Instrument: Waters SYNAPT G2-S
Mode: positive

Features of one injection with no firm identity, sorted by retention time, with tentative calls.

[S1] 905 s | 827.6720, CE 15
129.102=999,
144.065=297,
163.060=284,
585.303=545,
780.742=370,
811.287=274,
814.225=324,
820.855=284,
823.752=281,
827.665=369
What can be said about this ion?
Fragments with one fitting formula: 144.065 C6H10NO3+. The spectrum may be mixed.

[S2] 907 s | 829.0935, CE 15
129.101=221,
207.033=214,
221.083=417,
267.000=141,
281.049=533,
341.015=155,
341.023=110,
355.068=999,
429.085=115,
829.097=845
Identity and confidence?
No annotation. The spectrum may be mixed.

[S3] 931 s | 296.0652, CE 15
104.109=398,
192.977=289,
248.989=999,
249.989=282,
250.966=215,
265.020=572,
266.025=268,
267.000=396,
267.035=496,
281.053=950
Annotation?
Not annotated.

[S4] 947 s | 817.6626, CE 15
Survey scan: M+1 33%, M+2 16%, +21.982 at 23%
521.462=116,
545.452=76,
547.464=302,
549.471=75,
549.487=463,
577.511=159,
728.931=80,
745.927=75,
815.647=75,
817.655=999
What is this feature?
Unknown.

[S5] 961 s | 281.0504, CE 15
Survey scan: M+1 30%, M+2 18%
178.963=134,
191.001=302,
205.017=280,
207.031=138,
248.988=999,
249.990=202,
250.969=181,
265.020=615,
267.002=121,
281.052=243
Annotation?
Tentative composition C20H10P+. Possibly formed in the source. Some main peaks are unassigned, so the spectrum may be mixed.

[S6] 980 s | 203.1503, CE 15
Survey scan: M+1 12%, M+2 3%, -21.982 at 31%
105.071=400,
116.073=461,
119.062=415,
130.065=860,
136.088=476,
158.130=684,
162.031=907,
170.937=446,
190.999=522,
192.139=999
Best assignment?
Precursor loses CH3NO to 158.130.

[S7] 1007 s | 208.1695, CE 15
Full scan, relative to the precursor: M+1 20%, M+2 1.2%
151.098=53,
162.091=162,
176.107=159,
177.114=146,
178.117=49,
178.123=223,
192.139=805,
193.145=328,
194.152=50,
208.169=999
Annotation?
Tentative composition C13H22NO+.
Ranked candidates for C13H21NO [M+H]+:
  CC(C)(C)c1ccc(O)c(C(C)(C)C)n1 (in silico): 0.13
  other: 0.87
Peak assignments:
  178.123 = C11H16NO+ loss of C2H6
  192.139 = C12H18NO+ loss of CH4
  193.145 = C12H19NO+•
  208.169 = precursor

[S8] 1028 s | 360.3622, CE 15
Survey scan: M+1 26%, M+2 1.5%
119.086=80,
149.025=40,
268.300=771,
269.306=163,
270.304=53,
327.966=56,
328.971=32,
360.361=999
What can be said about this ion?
Tentatively Cetalkonium, CCCCCCCCCCCCCCCC[N+](C)(C)Cc1ccccc1 or a related isomer (C25H46N, [M]+). Class: Benzene and substituted derivatives.
Ranked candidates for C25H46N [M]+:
  Cetalkonium, CCCCCCCCCCCCCCCC[N+](C)(C)Cc1ccccc1: 0.58
  benzyl-diethyl-tetradecylazanium, CCCCCCCCCCCCCC[N+](CC)(CC)Cc1ccccc1: 0.03
  other: 0.39
Peak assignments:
  119.086 = C9H11+
  268.300 = C18H38N+ loss of C7H8
  360.361 = precursor

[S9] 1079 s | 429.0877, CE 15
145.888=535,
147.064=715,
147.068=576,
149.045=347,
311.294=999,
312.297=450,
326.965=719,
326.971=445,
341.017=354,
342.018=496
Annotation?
Unassigned.

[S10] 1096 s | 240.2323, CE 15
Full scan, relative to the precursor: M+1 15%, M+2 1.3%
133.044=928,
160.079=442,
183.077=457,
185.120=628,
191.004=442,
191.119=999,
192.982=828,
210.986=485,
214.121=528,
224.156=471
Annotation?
Unknown.

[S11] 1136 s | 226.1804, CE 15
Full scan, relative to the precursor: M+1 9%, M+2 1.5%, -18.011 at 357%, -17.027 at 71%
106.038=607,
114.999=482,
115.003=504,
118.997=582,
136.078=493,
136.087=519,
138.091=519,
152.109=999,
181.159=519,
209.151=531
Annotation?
Tentative composition C13H24NO2+. A better scan would help confirm this. Some main peaks are unassigned, so the spectrum may be mixed.

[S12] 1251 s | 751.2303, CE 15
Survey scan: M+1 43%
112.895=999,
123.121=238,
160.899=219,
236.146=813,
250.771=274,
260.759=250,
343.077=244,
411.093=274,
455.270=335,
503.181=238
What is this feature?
Unassigned.

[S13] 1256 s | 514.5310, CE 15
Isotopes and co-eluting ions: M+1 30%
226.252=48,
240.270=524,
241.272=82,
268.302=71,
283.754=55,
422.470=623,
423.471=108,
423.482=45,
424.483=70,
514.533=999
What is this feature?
Tentative composition C36H68N+. A better scan would help confirm this.
Ranked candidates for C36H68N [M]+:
  benzyl-methyl-di(tetradecyl)azanium, CCCCCCCCCCCCCC[N+](C)(CCCCCCCCCCCCCC)Cc1ccccc1: 0.23
  other: 0.77
Peak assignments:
  226.252 = C15H32N+
  240.270 = C16H34N+
  422.470 = C29H60N+ loss of C7H8
  514.533 = precursor

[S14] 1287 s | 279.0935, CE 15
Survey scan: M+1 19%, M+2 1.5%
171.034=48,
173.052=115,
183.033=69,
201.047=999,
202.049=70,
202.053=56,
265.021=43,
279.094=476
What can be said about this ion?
Tentatively Triphenylphosphine oxide, O=P(c1ccccc1)(c1ccccc1)c1ccccc1 (C18H15OP, [M+H]+). A better scan would help confirm this.
Ranked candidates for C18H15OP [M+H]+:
  Triphenylphosphine oxide, O=P(c1ccccc1)(c1ccccc1)c1ccccc1: 0.69
  other: 0.31
Peak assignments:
  201.047 = C12H10OP+ loss of C6H6
  279.094 = precursor

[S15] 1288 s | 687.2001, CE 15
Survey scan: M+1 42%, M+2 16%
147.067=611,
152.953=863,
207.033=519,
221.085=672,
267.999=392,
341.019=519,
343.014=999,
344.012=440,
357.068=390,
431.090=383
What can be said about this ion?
Likely siloxane background ion. A better scan would help confirm this.

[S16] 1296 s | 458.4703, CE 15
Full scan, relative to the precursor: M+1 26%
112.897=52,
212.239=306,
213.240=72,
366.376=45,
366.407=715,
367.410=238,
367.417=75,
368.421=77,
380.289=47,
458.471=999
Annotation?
Tentative composition C32H60N+. A better scan would help confirm this.

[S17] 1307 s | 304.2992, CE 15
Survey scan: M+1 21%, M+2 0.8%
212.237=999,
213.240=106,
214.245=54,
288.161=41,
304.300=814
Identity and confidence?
[M]+ of C21H38N; probably Benzododecinium, CCCCCCCCCCCC[N+](C)(C)Cc1ccccc1 or a near isomer. Class: Benzene and substituted derivatives.
Ranked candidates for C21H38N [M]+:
  Benzododecinium, CCCCCCCCCCCC[N+](C)(C)Cc1ccccc1: 0.35
  other: 0.65
Peak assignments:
  212.237 = C14H30N+ loss of C7H8
  304.300 = precursor

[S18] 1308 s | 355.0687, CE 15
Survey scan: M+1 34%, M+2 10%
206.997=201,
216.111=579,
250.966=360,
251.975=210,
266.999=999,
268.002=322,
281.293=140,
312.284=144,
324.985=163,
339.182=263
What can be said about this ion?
Not annotated.

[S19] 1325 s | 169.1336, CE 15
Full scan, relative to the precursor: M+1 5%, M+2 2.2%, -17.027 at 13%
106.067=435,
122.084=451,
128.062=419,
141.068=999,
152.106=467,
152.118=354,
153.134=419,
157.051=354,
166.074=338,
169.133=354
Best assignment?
Not annotated.

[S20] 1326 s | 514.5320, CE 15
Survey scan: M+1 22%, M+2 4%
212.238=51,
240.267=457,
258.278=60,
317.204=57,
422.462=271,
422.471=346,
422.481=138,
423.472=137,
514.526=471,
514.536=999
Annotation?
Tentative composition C36H68N+. Class: Benzene and substituted derivatives.
Ranked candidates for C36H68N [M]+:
  benzyl-methyl-di(tetradecyl)azanium, CCCCCCCCCCCCCC[N+](C)(CCCCCCCCCCCCCC)Cc1ccccc1: 0.31
  other: 0.69
Peak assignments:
  212.238 = C14H30N+
  240.267 = C16H34N+
  422.471 = C29H60N+ loss of C7H8
  514.536 = precursor

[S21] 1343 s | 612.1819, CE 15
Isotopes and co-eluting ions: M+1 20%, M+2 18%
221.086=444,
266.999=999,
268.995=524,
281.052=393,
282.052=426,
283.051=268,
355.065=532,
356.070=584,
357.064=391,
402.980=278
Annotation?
Likely siloxane background ion. A better scan would help confirm this.

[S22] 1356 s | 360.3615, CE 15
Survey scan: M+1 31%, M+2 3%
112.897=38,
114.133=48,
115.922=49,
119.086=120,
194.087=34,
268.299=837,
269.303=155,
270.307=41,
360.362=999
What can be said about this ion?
Tentatively Cetalkonium, CCCCCCCCCCCCCCCC[N+](C)(C)Cc1ccccc1 or a related isomer (C25H46N, [M]+).
Ranked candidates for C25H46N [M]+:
  Cetalkonium, CCCCCCCCCCCCCCCC[N+](C)(C)Cc1ccccc1: 0.58
  benzyl-diethyl-tetradecylazanium, CCCCCCCCCCCCCC[N+](CC)(CC)Cc1ccccc1: 0.04
  other: 0.38
Peak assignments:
  119.086 = C9H11+
  268.299 = C18H38N+ loss of C7H8
  360.362 = precursor

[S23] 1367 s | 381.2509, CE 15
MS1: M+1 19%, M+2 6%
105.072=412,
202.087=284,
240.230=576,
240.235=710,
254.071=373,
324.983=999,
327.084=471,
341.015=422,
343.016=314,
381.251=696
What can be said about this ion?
No annotation.

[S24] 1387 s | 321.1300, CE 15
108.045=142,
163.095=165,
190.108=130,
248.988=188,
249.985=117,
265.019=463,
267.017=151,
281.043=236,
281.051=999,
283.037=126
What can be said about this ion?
No annotation.

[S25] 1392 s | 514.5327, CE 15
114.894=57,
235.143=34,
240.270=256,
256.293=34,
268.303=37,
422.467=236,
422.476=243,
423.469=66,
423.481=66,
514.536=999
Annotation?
Tentative composition C36H68N+.

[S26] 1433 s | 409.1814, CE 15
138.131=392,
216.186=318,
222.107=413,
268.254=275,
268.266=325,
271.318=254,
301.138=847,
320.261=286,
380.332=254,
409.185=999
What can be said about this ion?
Unassigned. The spectrum may be mixed.

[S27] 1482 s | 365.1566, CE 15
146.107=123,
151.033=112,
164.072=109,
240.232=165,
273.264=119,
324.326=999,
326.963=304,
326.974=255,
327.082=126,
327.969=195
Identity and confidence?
No annotation.

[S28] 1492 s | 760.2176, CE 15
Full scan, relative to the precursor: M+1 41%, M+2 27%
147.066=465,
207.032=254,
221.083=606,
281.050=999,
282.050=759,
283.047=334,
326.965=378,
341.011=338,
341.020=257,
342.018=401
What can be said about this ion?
Likely siloxane background ion.

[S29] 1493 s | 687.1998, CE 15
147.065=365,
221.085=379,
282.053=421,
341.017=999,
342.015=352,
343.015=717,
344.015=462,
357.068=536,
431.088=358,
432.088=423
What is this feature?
Likely siloxane background ion. A better scan would help confirm this.
